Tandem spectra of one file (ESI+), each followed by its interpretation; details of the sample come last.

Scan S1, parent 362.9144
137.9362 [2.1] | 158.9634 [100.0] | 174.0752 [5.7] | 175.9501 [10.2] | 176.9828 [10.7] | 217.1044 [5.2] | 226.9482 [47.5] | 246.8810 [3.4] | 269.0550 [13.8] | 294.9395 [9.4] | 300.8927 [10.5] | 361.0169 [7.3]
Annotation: Reads as inorganic or metal-containing ion. (p = 0.80). Elutes at 9.9 min.

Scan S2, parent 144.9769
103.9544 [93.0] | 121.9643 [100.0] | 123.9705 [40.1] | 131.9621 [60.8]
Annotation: Reads as inorganic or metal-containing ion. (p = 0.80). Elutes at 8.6 min.

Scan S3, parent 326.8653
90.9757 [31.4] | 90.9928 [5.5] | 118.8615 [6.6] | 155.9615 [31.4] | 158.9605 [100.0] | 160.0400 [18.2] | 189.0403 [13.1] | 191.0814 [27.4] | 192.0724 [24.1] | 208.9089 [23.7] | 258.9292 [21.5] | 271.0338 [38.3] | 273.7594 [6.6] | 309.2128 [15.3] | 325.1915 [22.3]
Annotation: Reads as inorganic or metal-containing ion. A better scan would help confirm this. (p = 0.61). Elutes at 9.8 min.

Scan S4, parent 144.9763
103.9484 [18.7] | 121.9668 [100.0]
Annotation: Reads as inorganic or metal-containing ion. A better scan would help confirm this. (p = 0.74). Elutes at 8.7 min.

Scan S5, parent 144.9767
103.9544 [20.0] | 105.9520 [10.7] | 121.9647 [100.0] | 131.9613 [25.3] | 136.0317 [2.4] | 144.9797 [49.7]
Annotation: Reads as inorganic or metal-containing ion. A better scan would help confirm this. (p = 0.76). Elutes at 9.2 min.

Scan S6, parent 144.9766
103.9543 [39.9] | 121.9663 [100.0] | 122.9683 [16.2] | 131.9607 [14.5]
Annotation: Reads as inorganic or metal-containing ion. A better scan would help confirm this. (p = 0.57). Elutes at 9.8 min.

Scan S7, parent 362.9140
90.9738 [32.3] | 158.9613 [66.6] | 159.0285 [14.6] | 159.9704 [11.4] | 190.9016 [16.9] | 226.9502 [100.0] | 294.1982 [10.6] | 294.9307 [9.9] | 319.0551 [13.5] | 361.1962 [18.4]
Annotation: Reads as inorganic or metal-containing ion. (p = 0.80). Elutes at 9.9 min.

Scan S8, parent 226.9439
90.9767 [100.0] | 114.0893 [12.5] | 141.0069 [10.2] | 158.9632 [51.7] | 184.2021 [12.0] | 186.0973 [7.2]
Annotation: Reads as inorganic or metal-containing ion. A better scan would help confirm this. (p = 0.78). Elutes at 9.9 min.

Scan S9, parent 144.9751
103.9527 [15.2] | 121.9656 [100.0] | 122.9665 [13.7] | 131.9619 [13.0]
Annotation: Reads as inorganic or metal-containing ion. (p = 0.80). Elutes at 8.6 min.

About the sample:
Organism: Homo sapiens
Instrument: maXis
Sample: clinical group: healthy; method: C18 reverse phase, ESI positive, maXis; extract: ethanol-water 1:1; material: facial skin swab
Data set: Shiseido skin samples
Keywords: skin, beauty products
Repository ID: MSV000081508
